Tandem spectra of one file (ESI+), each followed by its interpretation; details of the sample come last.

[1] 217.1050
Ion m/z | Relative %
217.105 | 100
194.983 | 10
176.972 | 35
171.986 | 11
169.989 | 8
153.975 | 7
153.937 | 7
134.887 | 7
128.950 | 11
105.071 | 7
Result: Reads as inorganic or metal-containing ion. Eluted at 5.0 min.

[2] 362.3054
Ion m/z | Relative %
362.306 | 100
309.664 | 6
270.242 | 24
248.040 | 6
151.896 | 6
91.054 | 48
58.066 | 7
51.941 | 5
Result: [M]+ of C23H40NO2; probably C[N+](C)(CCCCCCCCCCCCCC(=O)O)Cc1ccccc1 or a near isomer. Eluted at 5.0 min.
Peak formulas, by exact mass: 58.066 C3H8N+; 91.054 C7H7+; 270.242 C16H32NO2+; 362.306 precursor
Candidates for C23H40NO2 [M]+, with the chance of each: C[N+](C)(CCCCCCCCCCCCCC(=O)O)Cc1ccccc1 0.75; none of these 0.25

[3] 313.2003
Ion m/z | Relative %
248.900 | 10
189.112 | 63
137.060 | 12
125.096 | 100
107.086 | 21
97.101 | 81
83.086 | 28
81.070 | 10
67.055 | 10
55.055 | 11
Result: Ion formula probably C17H29O5+. Eluted at 5.0 min.
Peak formulas, by exact mass: 55.055 C4H7+; 67.055 C5H7+; 81.070 C6H9+; 83.086 C6H11+; 97.101 C7H13+; 107.086 C8H11+; 125.096 C8H13O+; 137.060 C8H9O2+; 189.112 C9H17O4+

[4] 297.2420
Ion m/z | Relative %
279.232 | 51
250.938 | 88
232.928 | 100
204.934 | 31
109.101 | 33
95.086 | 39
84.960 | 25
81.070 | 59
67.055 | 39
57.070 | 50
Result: Ion formula C18H33O3+; adduct and structure open. Eluted at 5.0 min.
Peak formulas, by exact mass: 57.070 C4H9+; 67.055 C5H7+; 81.070 C6H9+; 95.086 C7H11+; 109.101 C8H13+; 279.232 C18H31O2+

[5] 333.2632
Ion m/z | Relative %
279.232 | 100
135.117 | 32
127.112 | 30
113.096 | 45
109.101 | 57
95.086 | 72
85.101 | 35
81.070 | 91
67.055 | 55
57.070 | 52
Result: Likely formula C18H36O5 ([M+H]+, ion C18H37O5+). Likely class: Fatty Acyls. Eluted at 5.0 min.
Peak formulas, by exact mass: 57.070 C4H9+; 67.055 C5H7+; 81.070 C6H9+; 85.101 C6H13+; 95.086 C7H11+; 109.101 C8H13+; 113.096 C7H13O+; 127.112 C8H15O+; 135.117 C10H15+; 279.232 C18H31O2+
Candidates for C18H36O5 [M+H]+, with the chance of each: 9,11,12-trihydroxyoctadecanoic acid, CCCCCCC(O)C(O)CC(O)CCCCCCCC(=O)O 0.09; 10,11,12-trihydroxyoctadecanoic acid, CCCCCCC(O)C(O)C(O)CCCCCCCCC(=O)O 0.06; 9,10,12-trihydroxyoctadecanoic acid, CCCCCCC(O)CC(O)C(O)CCCCCCCC(=O)O 0.05; none of these 0.80

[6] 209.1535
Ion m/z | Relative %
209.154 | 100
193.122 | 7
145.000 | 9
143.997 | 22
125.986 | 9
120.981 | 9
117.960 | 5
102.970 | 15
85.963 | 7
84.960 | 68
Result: Ion formula C13H21O2+; adduct and structure open. A better scan would help confirm this. Much of the strong signal is not assigned to this ion. Eluted at 5.0 min.

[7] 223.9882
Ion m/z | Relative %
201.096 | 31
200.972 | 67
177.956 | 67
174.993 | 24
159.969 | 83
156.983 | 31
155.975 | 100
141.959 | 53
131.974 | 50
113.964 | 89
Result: Reads as inorganic or metal-containing ion. Eluted at 5.1 min.

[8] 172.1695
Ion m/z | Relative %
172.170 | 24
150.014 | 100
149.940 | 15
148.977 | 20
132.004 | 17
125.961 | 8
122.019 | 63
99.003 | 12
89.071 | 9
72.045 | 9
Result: Ion formula C10H22NO+; adduct and structure open. Much of the strong signal is not assigned to this ion. Eluted at 5.1 min.

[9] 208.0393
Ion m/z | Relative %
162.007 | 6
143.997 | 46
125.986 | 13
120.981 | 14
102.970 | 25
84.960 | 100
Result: Likely calcium adduct ion: CaC7H10N3O2+. Eluted at 5.1 min.

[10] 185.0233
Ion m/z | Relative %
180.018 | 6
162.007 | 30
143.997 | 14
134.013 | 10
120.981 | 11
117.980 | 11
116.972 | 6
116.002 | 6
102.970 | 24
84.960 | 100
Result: Likely calcium adduct ion: CaC5H9N2O3+. Eluted at 5.1 min.

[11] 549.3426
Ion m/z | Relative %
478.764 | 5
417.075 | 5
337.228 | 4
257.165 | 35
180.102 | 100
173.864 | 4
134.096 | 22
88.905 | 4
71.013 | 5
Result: Fragments with one fitting formula: 134.096 C9H12N+, 71.013 C3H3O2+. Tentative formulas, best first: C32H45N4O4+, score 0.10. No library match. Eluted at 5.1 min.

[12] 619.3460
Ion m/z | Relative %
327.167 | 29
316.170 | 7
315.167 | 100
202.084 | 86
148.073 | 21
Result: Likely Stercobilinogen, CCC1C(=O)NC(Cc2[nH]c(Cc3[nH]c(CC4NC(=O)C(C)C4CC)c(C)c3CCC(=O)O)c(CCC(=O)O)c2C)C1C (C33H48N4O6, [M+Na]+). Eluted at 5.1 min.
Peak formulas, by exact mass: 148.073 C7H11NNaO+; 202.084 C10H13NNaO2+
Candidates for C33H48N4O6 [M+Na]+, with the chance of each: Stercobilinogen, CCC1C(=O)NC(Cc2[nH]c(Cc3[nH]c(CC4NC(=O)C(C)C4CC)c(C)c3CCC(=O)O)c(CCC(=O)O)c2C)C1C 0.77; none of these 0.23

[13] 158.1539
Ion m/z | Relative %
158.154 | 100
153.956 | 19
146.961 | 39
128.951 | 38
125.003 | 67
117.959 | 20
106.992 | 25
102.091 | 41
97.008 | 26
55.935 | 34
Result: Likely formula C9H19NO ([M+H]+, ion C9H20NO+). Much of the strong signal is not assigned to this ion. Eluted at 5.1 min.

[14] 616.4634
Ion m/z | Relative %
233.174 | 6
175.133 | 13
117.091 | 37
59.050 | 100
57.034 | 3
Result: Likely PPG (10), CC(O)COC(C)COC(C)COC(C)COC(C)COC(C)COC(C)COC(C)COC(C)COC(C)CO (C30H62O11, [M+NH4]+). Eluted at 5.2 min.
Peak formulas, by exact mass: 59.050 C3H7O+; 117.091 C6H13O2+; 175.133 C9H19O3+; 233.174 C12H25O4+
Candidates for C30H62O11 [M+NH4]+, with the chance of each: PPG (10), CC(O)COC(C)COC(C)COC(C)COC(C)COC(C)COC(C)COC(C)COC(C)COC(C)CO 0.81; CC(O)COC(C)COC(C)COC(C)COC(C)COCC(C)OCC(C)OCC(C)OCC(C)OCC(C)O 0.06; none of these 0.13

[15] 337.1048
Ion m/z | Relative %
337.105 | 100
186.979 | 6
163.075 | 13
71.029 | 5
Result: Ion formula probably C15H22KO6+. A better scan would help confirm this. Eluted at 5.2 min.
Peak formulas, by exact mass: 163.075 C10H11O2+; 337.105 precursor

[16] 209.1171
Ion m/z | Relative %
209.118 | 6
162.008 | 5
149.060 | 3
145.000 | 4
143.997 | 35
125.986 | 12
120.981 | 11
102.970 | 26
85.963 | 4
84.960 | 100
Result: Ion formula C12H17O3+; adduct and structure open. A better scan would help confirm this. Much of the strong signal is not assigned to this ion. Eluted at 5.2 min.

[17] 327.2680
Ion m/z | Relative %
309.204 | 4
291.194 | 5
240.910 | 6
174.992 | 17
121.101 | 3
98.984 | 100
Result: Ion formula probably C23H35O+. A better scan would help confirm this. Much of the strong signal is not assigned to this ion. Eluted at 5.2 min.

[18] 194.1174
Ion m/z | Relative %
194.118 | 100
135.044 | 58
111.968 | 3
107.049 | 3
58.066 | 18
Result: Tentatively (4-carboxyphenyl)methyl-trimethylazanium, C[N+](C)(C)Cc1ccc(C(=O)O)cc1 or a related isomer (C11H16NO2, [M]+). Eluted at 5.2 min.
Peak formulas, by exact mass: 58.066 C3H8N+; 107.049 C7H7O+; 135.044 C8H7O2+; 194.118 precursor
Candidates for C11H16NO2 [M]+, with the chance of each: (4-carboxyphenyl)methyl-trimethylazanium, C[N+](C)(C)Cc1ccc(C(=O)O)cc1 0.49; (3-carboxyphenyl)methyl-trimethylazanium, C[N+](C)(C)Cc1cccc(C(=O)O)c1 0.06; none of these 0.45

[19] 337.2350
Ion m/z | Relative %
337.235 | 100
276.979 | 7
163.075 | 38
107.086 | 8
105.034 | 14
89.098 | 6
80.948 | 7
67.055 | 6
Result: Ion formula C18H34NaO4+; adduct and structure open. A better scan would help confirm this. Eluted at 5.2 min.

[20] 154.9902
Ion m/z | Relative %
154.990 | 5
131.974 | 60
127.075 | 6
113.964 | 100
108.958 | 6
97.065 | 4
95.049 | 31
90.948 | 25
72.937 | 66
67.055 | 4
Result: Reads as inorganic or metal-containing ion. Eluted at 5.2 min.

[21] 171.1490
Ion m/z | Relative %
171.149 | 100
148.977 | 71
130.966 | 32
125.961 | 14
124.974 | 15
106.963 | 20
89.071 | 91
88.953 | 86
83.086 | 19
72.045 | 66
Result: Likely formula C9H18N2O ([M+H]+, ion C9H19N2O+). Eluted at 5.2 min.

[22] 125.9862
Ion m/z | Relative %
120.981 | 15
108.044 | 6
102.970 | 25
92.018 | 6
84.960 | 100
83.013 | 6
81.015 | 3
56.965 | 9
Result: Likely calcium adduct ion: CaC3H4NO2+. Eluted at 5.3 min.

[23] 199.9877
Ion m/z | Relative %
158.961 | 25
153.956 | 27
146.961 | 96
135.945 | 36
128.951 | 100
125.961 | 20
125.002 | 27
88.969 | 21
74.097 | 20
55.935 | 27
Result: Reads as inorganic or metal-containing ion. Eluted at 5.3 min.

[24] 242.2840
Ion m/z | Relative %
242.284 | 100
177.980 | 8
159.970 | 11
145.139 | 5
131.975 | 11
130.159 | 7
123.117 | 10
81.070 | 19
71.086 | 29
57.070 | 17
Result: Ion formula C16H36N+; adduct and structure open. Eluted at 5.3 min.

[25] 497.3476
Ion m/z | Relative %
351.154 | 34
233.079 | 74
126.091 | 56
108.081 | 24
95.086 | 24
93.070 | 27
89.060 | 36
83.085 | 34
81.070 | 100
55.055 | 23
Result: Fragments with one fitting formula: 108.081 C7H10N+, 95.086 C7H11+, 93.070 C7H9+, 89.060 C4H9O2+, 83.085 C6H11+, 81.070 C6H9+, 55.055 C4H7+. Commonly read as 89.060 (polyethylene glycol unit), though other structures fit. Formula: undetermined. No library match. Eluted at 5.3 min.

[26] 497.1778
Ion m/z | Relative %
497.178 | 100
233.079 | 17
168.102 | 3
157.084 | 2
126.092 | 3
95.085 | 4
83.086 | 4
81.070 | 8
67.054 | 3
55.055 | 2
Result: Ion formula probably C25H30NaO9+. A better scan would help confirm this. Eluted at 5.3 min.
Peak formulas, by exact mass: 55.055 C4H7+; 67.054 C5H7+; 81.070 C6H9+; 83.086 C6H11+; 95.085 C7H11+; 157.084 C6H14NaO3+; 233.079 C11H14NaO4+; 497.178 precursor

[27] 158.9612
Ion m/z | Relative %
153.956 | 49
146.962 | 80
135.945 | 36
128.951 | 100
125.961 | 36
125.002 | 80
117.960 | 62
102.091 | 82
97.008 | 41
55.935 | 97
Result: Reads as inorganic or metal-containing ion. Eluted at 5.3 min.

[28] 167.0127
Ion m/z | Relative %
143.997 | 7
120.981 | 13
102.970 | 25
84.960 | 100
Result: Reads as inorganic or metal-containing ion. Eluted at 5.4 min.

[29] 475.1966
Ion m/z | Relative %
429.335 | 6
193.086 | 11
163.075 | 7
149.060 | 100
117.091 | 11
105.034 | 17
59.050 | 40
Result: Likely formula C25H30O9 ([M+H]+, ion C25H31O9+). A better scan would help confirm this. Eluted at 5.4 min.
Peak formulas, by exact mass: 59.050 C3H7O+; 105.034 C7H5O+; 117.091 C6H13O2+; 149.060 C9H9O2+; 163.075 C10H11O2+; 193.086 C11H13O3+

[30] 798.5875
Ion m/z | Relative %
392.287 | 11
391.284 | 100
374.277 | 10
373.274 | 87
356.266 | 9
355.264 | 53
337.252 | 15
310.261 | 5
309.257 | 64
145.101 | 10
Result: [2M+NH4]+ of C24H38O4; probably 12-Ketolithocholic acid, CC(CCC(=O)O)C1CCC2C3CCC4CC(O)CCC4(C)C3CC(=O)C12C or a near isomer. Likely class: Steroids and steroid derivatives. This ion alone may not settle the call. Eluted at 5.4 min.
Peak formulas, by exact mass: 145.101 C11H13+; 309.257 C23H33+; 337.252 C24H33O+; 355.264 C24H35O2+; 373.274 C24H37O3+; 391.284 C24H39O4+

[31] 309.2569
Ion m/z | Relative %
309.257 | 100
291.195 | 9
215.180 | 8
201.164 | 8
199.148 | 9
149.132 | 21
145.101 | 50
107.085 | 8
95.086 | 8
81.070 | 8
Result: Ion formula probably C23H33+. Eluted at 5.4 min.
Peak formulas, by exact mass: 81.070 C6H9+; 95.086 C7H11+; 107.085 C8H11+; 145.101 C11H13+; 149.132 C11H17+; 199.148 C15H19+; 201.164 C15H21+; 215.180 C16H23+; 309.257 precursor

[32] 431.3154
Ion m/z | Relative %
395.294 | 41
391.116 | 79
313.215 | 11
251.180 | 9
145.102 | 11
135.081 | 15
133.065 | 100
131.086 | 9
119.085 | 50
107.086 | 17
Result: Ion formula probably C27H43O4+. Eluted at 5.4 min.
Peak formulas, by exact mass: 107.086 C8H11+; 119.085 C9H11+; 131.086 C10H11+; 133.065 C9H9O+; 135.081 C9H11O+; 145.102 C11H13+; 313.215 C21H29O2+; 395.294 C27H39O2+

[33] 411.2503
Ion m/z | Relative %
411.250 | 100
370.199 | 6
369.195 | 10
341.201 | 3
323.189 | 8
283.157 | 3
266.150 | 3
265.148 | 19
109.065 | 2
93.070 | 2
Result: Ion formula C24H36NaO4+; adduct and structure open. This ion alone may not settle the call. Eluted at 5.5 min.

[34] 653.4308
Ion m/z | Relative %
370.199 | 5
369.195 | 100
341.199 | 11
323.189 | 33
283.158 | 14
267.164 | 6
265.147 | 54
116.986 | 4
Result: Tentative formulas, best first: C34H61N4O6S+, score 0.18. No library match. Eluted at 5.5 min.

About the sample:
Organism: Homo sapiens
Instrument: Q Exactive
Preparation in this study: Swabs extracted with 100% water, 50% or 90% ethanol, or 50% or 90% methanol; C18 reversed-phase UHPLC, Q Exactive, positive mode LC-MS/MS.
This injection: material: feces; method: C18 RP-UHPLC Q Exactive positive; dilution factor: DF10; dose: 10 mg feces
Data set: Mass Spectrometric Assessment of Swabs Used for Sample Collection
